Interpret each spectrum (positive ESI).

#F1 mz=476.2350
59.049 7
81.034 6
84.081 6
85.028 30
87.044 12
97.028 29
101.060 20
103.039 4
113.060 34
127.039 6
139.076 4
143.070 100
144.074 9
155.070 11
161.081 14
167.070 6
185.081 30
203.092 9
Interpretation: Ion C18H38NO13+, likely [M+NH4]+ of C18H34O13; structure open. Estimated probability 0.87. RT 0.5 min.
Peak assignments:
  203.092: C9H15O5+
  185.081: C9H13O4+
  167.070: C9H11O3+
  161.081: C7H13O4+
  155.070: C8H11O3+
  143.070: C7H11O3+
  139.076: C8H11O2+
  127.039: C6H7O3+
  113.060: C6H9O2+
  103.039: C4H7O3+
  101.060: C5H9O2+
  97.028: C5H5O2+
  87.044: C4H7O2+
  85.028: C4H5O2+
  81.034: C5H5O+
  59.049: C3H7O+

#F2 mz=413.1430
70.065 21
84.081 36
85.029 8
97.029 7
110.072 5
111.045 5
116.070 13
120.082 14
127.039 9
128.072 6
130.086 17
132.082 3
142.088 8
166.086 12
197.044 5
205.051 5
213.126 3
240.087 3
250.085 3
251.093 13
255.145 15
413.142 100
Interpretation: Neutral losses: C6H10O5 to 251.093. Fragments with one fitting formula: 132.082 C9H10N+, 116.070 C5H10NO2+, 111.045 C6H7O2+, 97.029 C5H5O2+, 85.029 C4H5O2+, 84.081 C5H10N+, 70.065 C4H8N+. No confident formula. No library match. RT 0.5 min.

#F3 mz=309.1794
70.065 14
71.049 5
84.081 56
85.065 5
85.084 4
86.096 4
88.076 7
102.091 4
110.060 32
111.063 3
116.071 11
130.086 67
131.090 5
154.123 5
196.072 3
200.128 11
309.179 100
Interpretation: Best ion formula, uncertain: C16H25N2O4+. Estimated probability 0.81. RT 0.5 min.
Peak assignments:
  309.179: C16H25N2O4+ (precursor)
  200.128: C10H18NO3+ (C6H7NO lost)
  154.123: C9H16NO+ (C7H9NO3 lost)
  130.086: C6H12NO2+ (C10H13NO2 lost)
  116.071: C5H10NO2+ (C11H15NO2 lost)
  110.060: C6H8NO+ (C10H17NO3 lost)
  102.091: C5H12NO+
  88.076: C4H10NO+
  86.096: C5H12N+
  85.065: C5H9O+
  84.081: C5H10N+
  71.049: C4H7O+
  70.065: C4H8N+

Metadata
Source: Homo sapiens
MS platform: Q Exactive
Preparation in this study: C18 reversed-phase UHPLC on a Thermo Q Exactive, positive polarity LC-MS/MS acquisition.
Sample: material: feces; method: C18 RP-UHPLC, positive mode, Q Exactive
Dataset: ONR HumanStudy
